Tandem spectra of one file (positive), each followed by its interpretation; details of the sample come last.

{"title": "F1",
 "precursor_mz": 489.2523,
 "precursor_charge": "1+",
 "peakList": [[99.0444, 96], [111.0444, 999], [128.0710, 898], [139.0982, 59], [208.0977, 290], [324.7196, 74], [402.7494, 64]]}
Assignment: [M+H]+ of C27H37ClN2O4; best candidate, uncertain: Jamaicamide B, C#CCCCC(=CCl)CCC(C)C=CCCC(=O)NCCC(=CC(=O)N1C(=O)C=CC1C)OC. Class: Carboxylic acids and derivatives. Confidence 0.57. Eluted at 9.5 min.
Ranked candidates for C27H37ClN2O4 [M+H]+: 0.57 Jamaicamide B, C#CCCCC(=CCl)CCC(C)C=CCCC(=O)NCCC(=CC(=O)N1C(=O)C=CC1C)OC; 0.43 none of these

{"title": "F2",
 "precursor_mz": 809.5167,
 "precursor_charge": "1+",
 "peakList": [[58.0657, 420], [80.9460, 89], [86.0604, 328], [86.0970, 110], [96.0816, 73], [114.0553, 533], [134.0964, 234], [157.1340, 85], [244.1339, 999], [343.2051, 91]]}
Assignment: By mass alone: 134.0964 C9H12N+, 114.0553 C5H8NO2+, 86.0970 C5H12N+, 86.0604 C4H8NO+, 58.0657 C3H8N+. Eluted at 9.4 min.

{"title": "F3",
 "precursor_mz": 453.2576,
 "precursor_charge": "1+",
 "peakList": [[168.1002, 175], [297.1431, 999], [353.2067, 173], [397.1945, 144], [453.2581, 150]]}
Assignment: Assigned ions: 397.1945 C17H30N2NaO7+, 297.1431 C12H22N2NaO5+, 168.1002 C7H15NNaO2+. Ion formula probably C21H38N2NaO7+. Confidence 0.83. Eluted at 9.2 min.
Ranked candidates for C21H38N2O7 [M+Na]+: 0.11 CC(C)C(NC(=O)OC(C)(C)C)C(=O)N1CCC(O)C1C(O)CC(=O)OC(C)(C)C; 0.09 CCOC(=O)C(NC(=O)C(CCC(=O)OC(C)(C)C)NC(=O)OC(C)(C)C)C(C)C; 0.06 CCOC(C)OCC1CC(C(=O)OC(C)(C)C)N(C(=O)OC(C)(C)C)C1C(N)C=O; 0.74 none of these

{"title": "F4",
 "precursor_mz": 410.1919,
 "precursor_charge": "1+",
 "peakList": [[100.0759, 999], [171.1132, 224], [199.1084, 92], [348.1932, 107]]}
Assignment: Assigned ions: 348.1932 C18H26N3O4+, 199.1084 C9H15N2O3+, 171.1132 C8H15N2O2+, 100.0759 C5H10NO+. Ion formula probably C19H28N3O7+. Confidence 0.70. Eluted at 0.3 min.
Ranked candidates for C19H27N3O7 [M+H]+: 0.28 COc1ccc(C(O)C(NC(=O)C(C)NC(=O)CN2CCOCC2)C(=O)O)cc1; 0.72 none of these

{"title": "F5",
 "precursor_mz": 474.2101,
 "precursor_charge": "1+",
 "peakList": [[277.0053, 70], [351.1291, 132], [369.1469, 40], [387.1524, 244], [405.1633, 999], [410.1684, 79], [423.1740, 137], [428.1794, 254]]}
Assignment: Ranked ion formulas (unconfirmed): C18H37NO11P+ (score 0.15, explains 85%). Eluted at 9.3 min.

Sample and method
Source: Cyanobacteria
MS platform: Q Exactive
Method: Q Exactive positive, data-dependent top 4
Study: Cyanobacteria 2286 metabolomics on Q Exactive
Repository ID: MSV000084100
